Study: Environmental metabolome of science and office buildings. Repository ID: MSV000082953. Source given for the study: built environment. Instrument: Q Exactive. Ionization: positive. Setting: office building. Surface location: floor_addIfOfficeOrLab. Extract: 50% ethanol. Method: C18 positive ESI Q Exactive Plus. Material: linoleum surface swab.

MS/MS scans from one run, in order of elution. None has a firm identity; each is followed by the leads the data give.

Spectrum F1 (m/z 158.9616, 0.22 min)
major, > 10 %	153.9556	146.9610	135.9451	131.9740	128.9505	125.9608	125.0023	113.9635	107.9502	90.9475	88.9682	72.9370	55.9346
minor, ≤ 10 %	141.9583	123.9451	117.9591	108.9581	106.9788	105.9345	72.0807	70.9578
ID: Reads as inorganic or metal-containing ion. Estimated probability 0.80.

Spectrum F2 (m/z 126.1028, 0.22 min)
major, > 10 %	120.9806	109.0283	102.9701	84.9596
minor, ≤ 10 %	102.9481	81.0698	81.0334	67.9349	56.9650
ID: Tentative composition C6H12N3+. This spectrum alone may not be enough to confirm it. Some main peaks are unassigned, so the spectrum may be mixed.

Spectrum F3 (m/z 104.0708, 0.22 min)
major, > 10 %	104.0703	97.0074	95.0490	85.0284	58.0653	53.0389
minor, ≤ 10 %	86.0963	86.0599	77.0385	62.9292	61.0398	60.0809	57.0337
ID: Tentative composition C4H10NO2+.

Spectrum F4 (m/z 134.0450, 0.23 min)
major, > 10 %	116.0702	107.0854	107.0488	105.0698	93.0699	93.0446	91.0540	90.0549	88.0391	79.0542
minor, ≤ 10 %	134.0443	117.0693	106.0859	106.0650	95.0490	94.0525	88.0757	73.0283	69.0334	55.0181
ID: Likely formula C4H7NO4 ([M+H]+, ion C4H8NO4+). Some main peaks are unassigned, so the spectrum may be mixed.

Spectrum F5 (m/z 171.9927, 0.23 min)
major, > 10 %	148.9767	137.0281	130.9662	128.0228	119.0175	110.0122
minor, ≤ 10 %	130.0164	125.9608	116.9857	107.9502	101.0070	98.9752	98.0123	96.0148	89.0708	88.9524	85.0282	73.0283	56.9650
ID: Reads as inorganic or metal-containing ion. This scan alone may not settle the call. Estimated probability 0.78.

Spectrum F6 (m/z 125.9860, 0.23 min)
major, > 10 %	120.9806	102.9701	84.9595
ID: Reads as calcium adduct ion (CaC3H4NO2+). Estimated probability 0.65.

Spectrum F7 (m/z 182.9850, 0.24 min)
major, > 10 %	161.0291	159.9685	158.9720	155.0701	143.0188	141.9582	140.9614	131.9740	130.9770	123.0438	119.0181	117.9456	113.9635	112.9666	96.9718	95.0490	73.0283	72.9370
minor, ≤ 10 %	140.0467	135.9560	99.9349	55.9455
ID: Reads as inorganic or metal-containing ion. Estimated probability 0.80.

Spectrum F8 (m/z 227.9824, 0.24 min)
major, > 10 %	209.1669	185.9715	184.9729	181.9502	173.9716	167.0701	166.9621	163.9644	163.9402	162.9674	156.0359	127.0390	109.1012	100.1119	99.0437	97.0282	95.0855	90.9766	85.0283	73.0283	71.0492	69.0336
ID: Reads as inorganic or metal-containing ion. This scan alone may not settle the call. Estimated probability 0.78.

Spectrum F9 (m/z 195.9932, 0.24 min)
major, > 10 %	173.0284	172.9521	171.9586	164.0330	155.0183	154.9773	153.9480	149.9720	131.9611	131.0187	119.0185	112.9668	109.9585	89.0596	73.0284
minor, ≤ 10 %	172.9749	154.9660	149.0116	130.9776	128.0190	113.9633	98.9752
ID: Reads as iron adduct ion (FeC6H8N2O2+). This scan alone may not settle the call. Estimated probability 0.92.

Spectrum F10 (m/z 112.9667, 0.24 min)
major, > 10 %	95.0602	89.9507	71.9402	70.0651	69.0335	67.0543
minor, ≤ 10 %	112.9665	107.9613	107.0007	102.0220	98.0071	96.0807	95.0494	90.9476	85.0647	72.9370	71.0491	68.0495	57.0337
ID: Unknown.

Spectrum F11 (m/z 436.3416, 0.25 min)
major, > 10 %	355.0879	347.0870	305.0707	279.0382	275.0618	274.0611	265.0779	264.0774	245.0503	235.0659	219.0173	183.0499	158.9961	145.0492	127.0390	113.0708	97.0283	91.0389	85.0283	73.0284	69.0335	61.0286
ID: Low-mass fragments fit 145.0492 C6H9O4+, 127.0390 C6H7O3+, 113.0708 C5H9N2O+, 97.0283 C5H5O2+, 91.0389 C3H7O3+, 85.0283 C4H5O2+, 73.0284 C3H5O2+, 69.0335 C4H5O+, 61.0286 C2H5O2+.

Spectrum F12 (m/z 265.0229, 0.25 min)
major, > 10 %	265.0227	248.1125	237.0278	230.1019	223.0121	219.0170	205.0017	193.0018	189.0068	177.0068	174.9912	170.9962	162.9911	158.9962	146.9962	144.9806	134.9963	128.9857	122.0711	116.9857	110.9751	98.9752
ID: Reads as calcium adduct ion (CaC7H13O8+). Estimated probability 0.97.

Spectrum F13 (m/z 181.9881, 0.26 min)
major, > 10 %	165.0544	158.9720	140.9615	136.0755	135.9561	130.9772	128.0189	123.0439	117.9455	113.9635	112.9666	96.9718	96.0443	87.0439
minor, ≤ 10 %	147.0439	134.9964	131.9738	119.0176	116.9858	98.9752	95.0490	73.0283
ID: Reads as inorganic or metal-containing ion. This scan alone may not settle the call. Estimated probability 0.78.

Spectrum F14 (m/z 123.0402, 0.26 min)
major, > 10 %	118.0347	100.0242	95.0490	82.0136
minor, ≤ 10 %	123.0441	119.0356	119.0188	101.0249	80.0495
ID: Reads as magnesium adduct ion (MgC4H7N2O+). Estimated probability 0.82.

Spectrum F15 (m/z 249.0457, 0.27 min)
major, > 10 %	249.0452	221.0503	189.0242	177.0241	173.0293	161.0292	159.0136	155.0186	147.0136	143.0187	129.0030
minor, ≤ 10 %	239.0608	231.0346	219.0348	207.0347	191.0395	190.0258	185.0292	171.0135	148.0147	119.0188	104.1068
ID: Neutral losses: CO to 221.0503, C2H2O to 207.0347, C2H4O2 to 189.0242.

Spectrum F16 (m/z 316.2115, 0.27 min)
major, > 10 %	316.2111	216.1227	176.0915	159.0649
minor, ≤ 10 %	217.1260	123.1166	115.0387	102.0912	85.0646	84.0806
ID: [M+H]+ of C16H29NO5; best candidate, uncertain: COC(=O)CCC(=O)OCCN1C(C)(C)CC(O)CC1(C)C. Estimated probability 0.66.
Peak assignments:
  m/z 84.0806 C5H10N+
  m/z 85.0646 C5H9O+
  m/z 102.0912 C5H12NO+
  m/z 115.0387 C5H7O3+
  m/z 123.1166 C9H15+
  m/z 159.0649 C7H11O4+
  m/z 176.0915 C7H14NO4+
  m/z 216.1227 C10H18NO4+
  m/z 316.2111 precursor
Structure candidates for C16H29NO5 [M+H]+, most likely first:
  0.66 COC(=O)CCC(=O)OCCN1C(C)(C)CC(O)CC1(C)C
  0.06 C=C(CC(=O)OC)OOCCN1C(C)(C)CC(O)CC1(C)C
  0.03 COC(=O)CCC(=O)OCCN1C(C)(C)CCC(O)C1(C)C
  0.25 other

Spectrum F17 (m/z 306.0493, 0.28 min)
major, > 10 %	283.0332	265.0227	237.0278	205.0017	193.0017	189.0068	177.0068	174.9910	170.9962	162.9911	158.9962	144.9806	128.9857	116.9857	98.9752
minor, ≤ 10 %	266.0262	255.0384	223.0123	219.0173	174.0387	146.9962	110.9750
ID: Reads as metal adduct ion. Estimated probability 0.81.

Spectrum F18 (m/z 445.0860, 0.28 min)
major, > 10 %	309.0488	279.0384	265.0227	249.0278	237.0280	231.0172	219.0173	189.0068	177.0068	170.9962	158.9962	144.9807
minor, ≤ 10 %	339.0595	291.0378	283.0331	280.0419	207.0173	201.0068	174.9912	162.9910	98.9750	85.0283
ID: Neutral losses: C6H12O6 to 265.0227. Low-mass fragments fit 85.0283 C4H5O2+.

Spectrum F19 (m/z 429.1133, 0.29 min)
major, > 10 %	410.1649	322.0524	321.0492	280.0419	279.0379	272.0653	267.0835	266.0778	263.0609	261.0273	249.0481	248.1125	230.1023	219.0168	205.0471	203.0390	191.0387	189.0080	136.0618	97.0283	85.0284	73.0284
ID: Low-mass fragments fit 136.0618 C5H6N5+, 97.0283 C5H5O2+, 85.0284 C4H5O2+, 73.0284 C3H5O2+.

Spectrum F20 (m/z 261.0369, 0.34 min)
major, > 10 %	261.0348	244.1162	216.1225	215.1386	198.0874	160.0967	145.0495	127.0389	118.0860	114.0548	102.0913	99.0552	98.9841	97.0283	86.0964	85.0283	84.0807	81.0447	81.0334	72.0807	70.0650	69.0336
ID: Neutral losses: C6H10O5 to 98.9841. Low-mass fragments fit 127.0389 C6H7O3+, 114.0548 C5H8NO2+, 99.0552 C4H7N2O+, 97.0283 C5H5O2+, 85.0283 C4H5O2+, 84.0807 C5H10N+, 81.0447 C4H5N2+, 81.0334 C5H5O+, 70.0650 C4H8N+, 69.0336 C4H5O+.

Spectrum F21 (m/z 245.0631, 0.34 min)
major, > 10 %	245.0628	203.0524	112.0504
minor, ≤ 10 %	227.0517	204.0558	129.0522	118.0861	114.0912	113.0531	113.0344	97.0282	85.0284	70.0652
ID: Tentative composition C8H14NaO7+. This ion alone may not settle the call.

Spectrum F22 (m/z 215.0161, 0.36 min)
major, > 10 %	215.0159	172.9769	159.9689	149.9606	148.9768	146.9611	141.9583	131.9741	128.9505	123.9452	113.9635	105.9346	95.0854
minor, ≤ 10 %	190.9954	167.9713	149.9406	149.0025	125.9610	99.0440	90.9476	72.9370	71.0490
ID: Reads as inorganic or metal-containing ion. Estimated probability 0.80.
